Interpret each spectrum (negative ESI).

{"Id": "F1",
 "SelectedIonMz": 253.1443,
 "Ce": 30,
 "peakList": [[59.081, 15], [64.915, 16], [209.155, 100, "C13H21O2- (loss of CO2)"]]}
Call: Likely formula C14H22O4 ([M-H]-, ion C14H21O4-). The spectrum may be mixed. Elutes at 15.5 min.
Structure candidates for C14H22O4 [M-H]-, most likely first: C=C1C(=O)OC(CCCCCCCC)C1C(=O)O, p=0.26 | 4-methyl-2-octyl-5-oxo-2H-furan-3-carboxylic acid, CCCCCCCCC1OC(=O)C(C)=C1C(=O)O, p=0.03 | none of these, p=0.71

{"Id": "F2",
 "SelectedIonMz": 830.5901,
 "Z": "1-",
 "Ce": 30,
 "peakList": [[109.884, 4], [132.169, 4], [267.235, 5], [279.231, 5], [281.249, 100, "C18H33O2-"], [281.285, 7, "C19H37O-"], [282.253, 6], [295.265, 4, "C19H35O2-"], [311.295, 29, "C20H39O2-"], [505.690, 3], [566.353, 5], [830.591, 22, "C45H85NO10P- (precursor)"]]}
Call: Likely formula C44H84NO8P ([M+HCOO]-, ion C45H85NO10P-). A better scan would help confirm this. Elutes at 15.5 min.

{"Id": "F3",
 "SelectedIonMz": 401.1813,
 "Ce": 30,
 "peakList": [[53.099, 17], [59.014, 100, "C2H3O2-"], [70.783, 18], [87.009, 29, "C3H3O3-"], [261.071, 17]]}
Call: Composition C19H29O9-; not identified further. The spectrum may be mixed. Elutes at 15.5 min.

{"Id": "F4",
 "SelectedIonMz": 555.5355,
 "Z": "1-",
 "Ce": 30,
 "peakList": [[59.014, 100, "C2H3O2-"], [61.988, 14], [78.095, 9], [86.888, 9], [319.674, 9], [363.008, 9]]}
Call: Tentative composition C35H71O4-. A better scan would help confirm this. Elutes at 15.5 min.

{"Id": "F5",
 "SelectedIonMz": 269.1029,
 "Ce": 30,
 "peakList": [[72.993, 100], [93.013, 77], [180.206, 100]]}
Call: Tentative composition C13H17O6-. A better scan would help confirm this. The spectrum may be mixed. Elutes at 15.5 min.

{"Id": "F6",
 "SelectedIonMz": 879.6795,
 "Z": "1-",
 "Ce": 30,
 "peakList": [[122.985, 4], [168.043, 66, "C4H11NO4P-"], [805.644, 100, "C44H90N2O8P- (loss of C3H6O2)"], [806.646, 14]]}
Call: Tentatively the lipid SM 40:0;O4 (C45H93N2O8P, [M+CH3COO]-). Elutes at 15.5 min.

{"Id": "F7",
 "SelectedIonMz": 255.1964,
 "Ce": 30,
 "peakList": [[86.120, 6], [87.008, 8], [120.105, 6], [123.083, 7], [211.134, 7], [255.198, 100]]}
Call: Tentative composition C15H27O3-. The spectrum may be mixed. Elutes at 15.5 min.

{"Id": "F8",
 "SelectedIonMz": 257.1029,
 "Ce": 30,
 "peakList": [[57.035, 36, "C3H5O-"], [59.014, 63, "C2H3O2- (loss of C10H14O4)"], [87.009, 82, "C3H3O3- (loss of C9H14O3)"], [127.077, 38, "C7H11O2- (loss of C5H6O4)"], [137.061, 43, "C8H9O2- (loss of C4H8O4)"], [153.092, 51, "C9H13O2- (loss of C3H4O4)"], [160.169, 37], [194.921, 32], [213.114, 37], [239.093, 43, "C12H15O5- (loss of H2O)"], [257.103, 100, "C12H17O6- (precursor)"]]}
Call: Composition C12H17O6-; not identified further. A better scan would help confirm this. The spectrum may be mixed. Elutes at 15.5 min.

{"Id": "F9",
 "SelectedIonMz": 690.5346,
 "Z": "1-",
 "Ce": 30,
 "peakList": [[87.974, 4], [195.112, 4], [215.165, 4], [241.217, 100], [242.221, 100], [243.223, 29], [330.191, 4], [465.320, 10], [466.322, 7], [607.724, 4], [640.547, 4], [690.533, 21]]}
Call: Tentative composition C38H75NO7P-. What was isolated is the M+2 isotope of that ion. Elutes at 15.5 min.

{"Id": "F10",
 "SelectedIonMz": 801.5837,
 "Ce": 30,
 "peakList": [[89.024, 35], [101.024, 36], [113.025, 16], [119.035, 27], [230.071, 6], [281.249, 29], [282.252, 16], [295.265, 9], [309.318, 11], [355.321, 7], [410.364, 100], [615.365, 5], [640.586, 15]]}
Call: Composition C44H83NO9P-; not identified further. What was isolated is the M+1 isotope of that ion. Elutes at 15.5 min.

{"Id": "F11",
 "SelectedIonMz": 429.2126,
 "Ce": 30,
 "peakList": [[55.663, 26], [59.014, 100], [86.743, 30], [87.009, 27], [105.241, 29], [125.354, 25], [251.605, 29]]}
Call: Tentative composition C21H33O9-. Some main peaks are unassigned, so the spectrum may be mixed. The spectrum may be mixed. Elutes at 15.5 min.

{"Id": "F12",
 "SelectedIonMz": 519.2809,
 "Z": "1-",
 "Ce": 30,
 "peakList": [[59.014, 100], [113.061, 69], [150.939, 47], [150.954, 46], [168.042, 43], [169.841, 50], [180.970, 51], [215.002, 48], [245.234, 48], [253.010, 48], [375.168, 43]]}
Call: Tentative composition C25H43O11-. A better scan would help confirm this. Some main peaks are unassigned, so the spectrum may be mixed. The spectrum may be mixed. Elutes at 15.6 min.

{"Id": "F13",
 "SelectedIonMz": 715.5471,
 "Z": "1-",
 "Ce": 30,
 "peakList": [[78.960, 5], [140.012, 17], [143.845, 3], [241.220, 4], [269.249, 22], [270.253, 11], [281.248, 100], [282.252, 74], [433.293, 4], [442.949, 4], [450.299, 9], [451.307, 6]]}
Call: Tentative composition C40H77NO7P-. Elutes at 15.6 min.

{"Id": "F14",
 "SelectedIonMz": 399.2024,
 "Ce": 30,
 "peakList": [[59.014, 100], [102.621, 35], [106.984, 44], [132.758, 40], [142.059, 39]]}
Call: Tentative composition C20H31O8-. A better scan would help confirm this. Some main peaks are unassigned, so the spectrum may be mixed. The spectrum may be mixed. Elutes at 15.6 min.

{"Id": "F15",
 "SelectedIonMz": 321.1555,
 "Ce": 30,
 "peakList": [[59.014, 100, "C2H3O2-"], [94.501, 20], [119.468, 23], [171.703, 23], [178.152, 21]]}
Call: Composition C14H25O8-; not identified further. A better scan would help confirm this. Elutes at 15.6 min.

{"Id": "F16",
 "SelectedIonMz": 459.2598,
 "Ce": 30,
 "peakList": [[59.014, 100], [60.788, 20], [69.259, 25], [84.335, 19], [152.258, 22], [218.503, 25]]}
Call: Tentative composition C23H39O9-. A better scan would help confirm this. The spectrum may be mixed. Elutes at 15.6 min.

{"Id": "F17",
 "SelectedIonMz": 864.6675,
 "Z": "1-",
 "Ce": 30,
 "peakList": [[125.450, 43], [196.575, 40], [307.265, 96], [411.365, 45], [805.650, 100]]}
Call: Tentative composition C47H92NO12-. What was isolated is the M+2 isotope of that ion. Elutes at 15.6 min.

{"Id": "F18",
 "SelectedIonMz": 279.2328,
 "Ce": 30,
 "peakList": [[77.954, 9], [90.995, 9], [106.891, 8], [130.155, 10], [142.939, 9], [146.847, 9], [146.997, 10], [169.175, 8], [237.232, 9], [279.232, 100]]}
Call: Tentative composition C18H31O2-. A better scan would help confirm this. Elutes at 15.6 min.

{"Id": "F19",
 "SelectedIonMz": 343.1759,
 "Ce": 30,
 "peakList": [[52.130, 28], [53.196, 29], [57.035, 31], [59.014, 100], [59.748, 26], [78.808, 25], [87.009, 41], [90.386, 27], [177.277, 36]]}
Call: Composition C17H27O7-; not identified further. Some main peaks are unassigned, so the spectrum may be mixed. The spectrum may be mixed. Elutes at 15.6 min.

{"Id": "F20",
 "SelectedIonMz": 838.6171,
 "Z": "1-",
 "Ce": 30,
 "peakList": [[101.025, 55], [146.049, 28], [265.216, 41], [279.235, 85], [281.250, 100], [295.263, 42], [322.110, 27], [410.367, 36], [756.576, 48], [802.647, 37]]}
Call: Tentative composition C45H89ClNO10-. A better scan would help confirm this. Elutes at 15.6 min.

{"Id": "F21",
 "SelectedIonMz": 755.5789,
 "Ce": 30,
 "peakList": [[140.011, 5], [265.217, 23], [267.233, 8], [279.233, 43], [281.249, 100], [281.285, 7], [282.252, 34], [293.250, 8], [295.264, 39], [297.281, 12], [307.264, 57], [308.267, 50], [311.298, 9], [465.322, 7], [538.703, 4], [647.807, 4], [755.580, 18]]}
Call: Probably PE O-38:3, C43H82NO7P, as [M-H]-. What was isolated is the M+1 isotope of that ion. Elutes at 15.6 min.

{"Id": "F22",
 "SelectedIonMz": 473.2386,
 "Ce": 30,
 "peakList": [[59.014, 100, "C2H3O2-"], [63.070, 23], [87.009, 43, "C3H3O3-"], [99.045, 31, "C5H7O2-"], [143.072, 30, "C7H11O3-"], [201.926, 24], [253.052, 25, "C15H9O4-"], [286.750, 30], [428.004, 26]]}
Call: Tentative composition C23H37O10-. A better scan would help confirm this. The spectrum may be mixed. Elutes at 15.6 min.

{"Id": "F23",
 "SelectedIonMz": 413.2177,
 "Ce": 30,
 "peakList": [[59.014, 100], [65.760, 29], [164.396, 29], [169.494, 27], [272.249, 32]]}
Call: Tentative composition C21H33O8-. A better scan would help confirm this. The spectrum may be mixed. Elutes at 15.6 min.

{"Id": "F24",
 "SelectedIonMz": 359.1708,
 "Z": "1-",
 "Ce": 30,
 "peakList": [[59.014, 100, "C2H3O2-"], [65.965, 17], [87.009, 24, "C3H3O3-"], [97.066, 20, "C6H9O-"]]}
Call: Tentative composition C17H27O8-. Elutes at 15.6 min.

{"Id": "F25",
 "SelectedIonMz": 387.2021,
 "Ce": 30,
 "peakList": [[57.035, 22, "C3H5O-"], [59.014, 100, "C2H3O2-"], [64.057, 18], [87.009, 19, "C3H3O3-"], [135.853, 17], [141.018, 24], [213.913, 19], [297.935, 20], [387.203, 30, "C19H31O8- (precursor)"]]}
Call: Composition C19H31O8-; not identified further. A better scan would help confirm this. The spectrum may be mixed. Elutes at 15.6 min.

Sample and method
Instrument: Thermo Orbitrap ID-X Tribrid
Study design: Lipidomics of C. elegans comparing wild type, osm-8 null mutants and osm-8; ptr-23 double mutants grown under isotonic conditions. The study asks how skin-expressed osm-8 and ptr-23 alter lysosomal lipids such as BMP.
Method: negative mode lipidomics, C18
Run type: pooled QC
Sample: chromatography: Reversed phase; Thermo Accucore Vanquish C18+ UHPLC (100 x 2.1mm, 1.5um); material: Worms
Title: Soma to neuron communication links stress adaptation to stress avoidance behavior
